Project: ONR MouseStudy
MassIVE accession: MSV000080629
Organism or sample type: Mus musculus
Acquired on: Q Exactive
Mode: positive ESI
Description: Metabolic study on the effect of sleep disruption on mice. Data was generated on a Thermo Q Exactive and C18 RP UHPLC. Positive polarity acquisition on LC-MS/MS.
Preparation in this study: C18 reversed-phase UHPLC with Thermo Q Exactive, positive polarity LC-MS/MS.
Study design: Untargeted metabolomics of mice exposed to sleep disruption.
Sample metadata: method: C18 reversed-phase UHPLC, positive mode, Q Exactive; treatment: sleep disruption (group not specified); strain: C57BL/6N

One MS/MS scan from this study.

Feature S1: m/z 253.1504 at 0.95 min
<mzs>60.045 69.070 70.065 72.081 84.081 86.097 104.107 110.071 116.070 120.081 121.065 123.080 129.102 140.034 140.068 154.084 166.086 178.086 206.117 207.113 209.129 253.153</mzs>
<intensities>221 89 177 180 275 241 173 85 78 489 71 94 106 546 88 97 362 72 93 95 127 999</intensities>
<annotation>"C2H6NO+" "C5H9+" "C4H8N+" "C4H10N+" "C5H10N+" "C5H12N+" "C5H14NO+" "" "C5H10NO2+" "C8H10N+" "C8H9O+" "C8H11O+" "C6H13N2O+" "" "C5H11NNaO2+" "C6H13NNaO2+" "C9H12NO2+" "" "" "" "" "C11H22N2NaO3+ precursor"</annotation>
Ion formula probably C11H22N2NaO3+. This scan alone may not settle the call. (p = 0.68)
